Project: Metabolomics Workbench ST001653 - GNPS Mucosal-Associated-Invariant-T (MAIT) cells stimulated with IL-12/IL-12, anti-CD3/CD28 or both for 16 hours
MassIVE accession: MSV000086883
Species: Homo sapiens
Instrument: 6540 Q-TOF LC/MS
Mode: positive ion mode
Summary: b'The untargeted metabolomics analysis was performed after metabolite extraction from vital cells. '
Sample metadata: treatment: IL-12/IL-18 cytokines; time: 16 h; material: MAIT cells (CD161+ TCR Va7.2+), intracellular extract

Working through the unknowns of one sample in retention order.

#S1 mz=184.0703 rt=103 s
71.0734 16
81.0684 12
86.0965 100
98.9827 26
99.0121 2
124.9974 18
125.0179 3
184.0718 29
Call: Precursor loses C3H9N to 124.9974. No confident formula. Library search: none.

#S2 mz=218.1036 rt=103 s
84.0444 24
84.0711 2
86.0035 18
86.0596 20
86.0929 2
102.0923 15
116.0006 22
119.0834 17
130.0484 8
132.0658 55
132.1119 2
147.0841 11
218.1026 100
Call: Low-mass fragments fit 132.0658 C5H10NO3+, 86.0596 C4H8NO+, 84.0444 C4H6NO+. No confident formula. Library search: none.

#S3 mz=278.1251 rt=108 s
66.0325 3
86.0966 7 C5H12N+
89.0795 9
104.1075 12
105.1042 7
121.0401 4
134.0287 6
136.0613 8 C5H6N5+
142.0847 4
148.0623 5 C6H6N5+
163.0618 100 C7H7N4O+
163.1168 5
163.7968 3
164.0645 25
167.1535 2
169.0460 5
176.9886 4
221.0183 18
Call: Tentatively Queuine, Nc1nc2[nH]cc(CNC3C=CC(O)C3O)c2c(=O)[nH]1 (C12H15N5O3, [M+H]+). A better scan would help confirm this.
Candidates for C12H15N5O3 [M+H]+, with the chance of each: Queuine, Nc1nc2[nH]cc(CNC3C=CC(O)C3O)c2c(=O)[nH]1 (0.58); other (0.42)

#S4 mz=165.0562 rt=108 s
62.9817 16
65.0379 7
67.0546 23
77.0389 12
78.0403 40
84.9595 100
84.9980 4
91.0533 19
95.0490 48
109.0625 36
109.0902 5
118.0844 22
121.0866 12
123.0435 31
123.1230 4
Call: Low-mass fragments fit 77.0389 C6H5+, 67.0546 C5H7+. No confident formula. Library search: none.

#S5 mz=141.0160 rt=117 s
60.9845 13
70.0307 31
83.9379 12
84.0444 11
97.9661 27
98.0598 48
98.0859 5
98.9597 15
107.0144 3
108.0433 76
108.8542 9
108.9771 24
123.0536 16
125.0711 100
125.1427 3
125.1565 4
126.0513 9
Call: No confident formula. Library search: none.

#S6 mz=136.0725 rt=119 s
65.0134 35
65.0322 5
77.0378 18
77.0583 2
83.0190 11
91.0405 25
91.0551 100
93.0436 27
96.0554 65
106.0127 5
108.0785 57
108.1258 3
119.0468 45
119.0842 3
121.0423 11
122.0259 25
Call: Precursor loses NH3 to 119.0468, CO to 108.0785. Low-mass fragments fit 96.0554 C4H6N3+. No confident formula. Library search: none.

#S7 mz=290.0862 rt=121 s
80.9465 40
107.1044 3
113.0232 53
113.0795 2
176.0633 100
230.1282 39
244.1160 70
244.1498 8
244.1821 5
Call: Best ion formula, uncertain: C10H13N5NaO4+.

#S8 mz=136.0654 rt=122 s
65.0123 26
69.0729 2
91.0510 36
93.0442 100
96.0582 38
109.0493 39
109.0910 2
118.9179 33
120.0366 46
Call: No confident formula. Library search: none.
